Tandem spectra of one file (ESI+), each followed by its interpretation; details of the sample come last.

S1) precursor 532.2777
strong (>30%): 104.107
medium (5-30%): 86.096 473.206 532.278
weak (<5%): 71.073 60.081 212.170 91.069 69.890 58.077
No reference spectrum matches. No confident formula. Small ions: 104.107 C5H14NO+, 86.096 C5H12N+. Possible markers: 104.107 (choline), 86.096 (leucine or isoleucine immonium). Observed at 429 s.

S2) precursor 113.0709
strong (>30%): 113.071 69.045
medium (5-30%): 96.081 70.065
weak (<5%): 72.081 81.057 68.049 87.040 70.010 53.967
Likely OCCn1ccnc1 (C5H8N2O, [M+H]+). Estimated probability 0.75. Observed at 446 s.
Structure candidates for C5H8N2O [M+H]+, most likely first: OCCn1ccnc1, p=0.75 | something else, p=0.25

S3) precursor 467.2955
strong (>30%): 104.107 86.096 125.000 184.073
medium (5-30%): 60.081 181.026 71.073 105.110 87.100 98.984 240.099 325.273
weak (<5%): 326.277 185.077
Likely the lipid LPC 14:1 (C22H44NO7P, [M+H]+). The selected precursor is its M+1 isotope peak. Estimated probability 0.79. Observed at 447 s.

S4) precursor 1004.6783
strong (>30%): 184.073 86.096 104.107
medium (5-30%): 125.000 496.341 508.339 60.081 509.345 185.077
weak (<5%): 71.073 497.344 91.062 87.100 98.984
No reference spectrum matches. No confident formula. Small ions: 104.107 C5H14NO+, 86.096 C5H12N+, 60.081 C3H10N+. Possible markers: 104.107 (choline). Observed at 449 s.

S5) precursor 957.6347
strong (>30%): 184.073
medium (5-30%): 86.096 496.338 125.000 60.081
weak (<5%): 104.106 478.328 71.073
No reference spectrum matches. No confident formula. Small ions: 86.096 C5H12N+, 60.081 C3H10N+. Observed at 451 s.

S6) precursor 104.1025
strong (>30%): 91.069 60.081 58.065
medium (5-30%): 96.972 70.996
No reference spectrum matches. No confident formula. Observed at 458 s.

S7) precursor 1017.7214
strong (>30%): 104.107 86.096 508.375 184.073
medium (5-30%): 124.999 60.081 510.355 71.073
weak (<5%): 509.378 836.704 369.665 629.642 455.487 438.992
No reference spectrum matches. No confident formula. Small ions: 104.107 C5H14NO+, 86.096 C5H12N+, 60.081 C3H10N+. Possible markers: 104.107 (choline). Observed at 476 s.

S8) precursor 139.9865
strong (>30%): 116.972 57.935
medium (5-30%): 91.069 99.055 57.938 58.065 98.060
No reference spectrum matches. No confident formula. Observed at 487 s.

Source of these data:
Organism: Mus musculus
Mass spectrometer: Q Exactive
Preparation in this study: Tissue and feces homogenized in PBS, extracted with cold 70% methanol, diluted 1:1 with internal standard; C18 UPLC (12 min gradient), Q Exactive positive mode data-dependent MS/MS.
Extract: 70% methanol
Genotype: wild type
Material: feces
Project: BAAT knockout mouse metabolome
Keywords: Mouse, bile acid, BAAT
Repository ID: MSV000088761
